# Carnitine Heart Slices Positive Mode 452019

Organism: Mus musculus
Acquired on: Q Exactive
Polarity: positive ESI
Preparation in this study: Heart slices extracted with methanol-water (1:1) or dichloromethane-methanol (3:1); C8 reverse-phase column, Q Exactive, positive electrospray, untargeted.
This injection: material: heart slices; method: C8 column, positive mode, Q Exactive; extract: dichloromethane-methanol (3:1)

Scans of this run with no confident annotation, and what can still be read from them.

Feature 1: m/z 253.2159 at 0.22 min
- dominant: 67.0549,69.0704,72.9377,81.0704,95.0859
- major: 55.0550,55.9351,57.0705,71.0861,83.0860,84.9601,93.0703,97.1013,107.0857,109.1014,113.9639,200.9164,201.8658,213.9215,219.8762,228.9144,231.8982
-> Ion formula C16H29O2+; adduct and structure open.

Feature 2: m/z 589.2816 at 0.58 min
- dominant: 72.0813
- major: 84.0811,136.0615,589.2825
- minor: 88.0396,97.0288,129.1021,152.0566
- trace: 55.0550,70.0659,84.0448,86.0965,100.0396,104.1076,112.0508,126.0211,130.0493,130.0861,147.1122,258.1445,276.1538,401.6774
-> By mass alone: 112.0508 C4H6N3O+, 100.0396 C4H6NO2+, 97.0288 C5H5O2+, 88.0396 C3H6NO2+, 84.0811 C5H10N+, 84.0448 C4H6NO+, 72.0813 C4H10N+, 55.0550 C4H7+. No formula scored well. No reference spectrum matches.

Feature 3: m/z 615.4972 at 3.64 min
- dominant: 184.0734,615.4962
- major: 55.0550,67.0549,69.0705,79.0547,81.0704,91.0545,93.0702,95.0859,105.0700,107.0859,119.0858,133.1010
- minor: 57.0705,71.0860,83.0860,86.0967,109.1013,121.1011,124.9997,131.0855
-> By mass alone: 119.0858 C9H11+, 105.0700 C8H9+, 95.0859 C7H11+, 93.0702 C7H9+, 81.0704 C6H9+, 79.0547 C6H7+, 67.0549 C5H7+, 55.0550 C4H7+. No formula scored well. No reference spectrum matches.

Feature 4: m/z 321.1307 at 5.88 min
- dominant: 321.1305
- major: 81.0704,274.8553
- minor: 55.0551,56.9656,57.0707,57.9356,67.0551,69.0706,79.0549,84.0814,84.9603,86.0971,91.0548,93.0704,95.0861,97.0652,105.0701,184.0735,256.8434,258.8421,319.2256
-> By mass alone: 95.0861 C7H11+, 93.0704 C7H9+, 91.0548 C7H7+, 84.0814 C5H10N+, 81.0704 C6H9+, 79.0549 C6H7+, 67.0551 C5H7+, 57.0707 C4H9+. No formula scored well. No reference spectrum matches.

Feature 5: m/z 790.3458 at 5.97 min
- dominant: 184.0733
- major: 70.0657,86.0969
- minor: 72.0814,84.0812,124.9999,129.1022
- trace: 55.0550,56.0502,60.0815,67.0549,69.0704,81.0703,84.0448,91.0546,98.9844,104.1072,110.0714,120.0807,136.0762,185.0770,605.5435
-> By mass alone: 120.0807 C8H10N+, 110.0714 C5H8N3+, 86.0969 C5H12N+, 84.0812 C5H10N+, 84.0448 C4H6NO+, 72.0814 C4H10N+, 70.0657 C4H8N+, 60.0815 C3H10N+. No formula scored well. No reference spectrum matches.

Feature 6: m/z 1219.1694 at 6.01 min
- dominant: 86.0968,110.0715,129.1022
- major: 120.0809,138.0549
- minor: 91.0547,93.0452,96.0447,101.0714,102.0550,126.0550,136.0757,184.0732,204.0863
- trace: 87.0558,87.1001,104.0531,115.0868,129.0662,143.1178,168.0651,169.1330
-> By mass alone: 120.0809 C8H10N+, 110.0715 C5H8N3+, 102.0550 C4H8NO2+, 101.0714 C4H9N2O+, 96.0447 C5H6NO+, 93.0452 C5H5N2+, 91.0547 C7H7+, 86.0968 C5H12N+. No formula scored well. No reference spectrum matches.

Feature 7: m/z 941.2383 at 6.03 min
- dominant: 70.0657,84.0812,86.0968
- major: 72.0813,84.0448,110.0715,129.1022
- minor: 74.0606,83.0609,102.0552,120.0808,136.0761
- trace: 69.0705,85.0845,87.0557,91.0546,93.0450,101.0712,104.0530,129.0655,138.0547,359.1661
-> By mass alone: 136.0761 C8H10NO+, 120.0808 C8H10N+, 110.0715 C5H8N3+, 86.0968 C5H12N+, 84.0812 C5H10N+, 84.0448 C4H6NO+, 72.0813 C4H10N+, 70.0657 C4H8N+. No formula scored well. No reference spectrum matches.

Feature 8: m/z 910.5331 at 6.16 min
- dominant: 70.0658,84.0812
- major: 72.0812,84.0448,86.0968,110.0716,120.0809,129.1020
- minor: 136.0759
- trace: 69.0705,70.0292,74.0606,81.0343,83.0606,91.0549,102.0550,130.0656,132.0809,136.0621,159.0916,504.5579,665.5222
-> By mass alone: 136.0759 C8H10NO+, 120.0809 C8H10N+, 110.0716 C5H8N3+, 86.0968 C5H12N+, 84.0812 C5H10N+, 84.0448 C4H6NO+, 72.0812 C4H10N+, 70.0658 C4H8N+. No formula scored well. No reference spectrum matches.
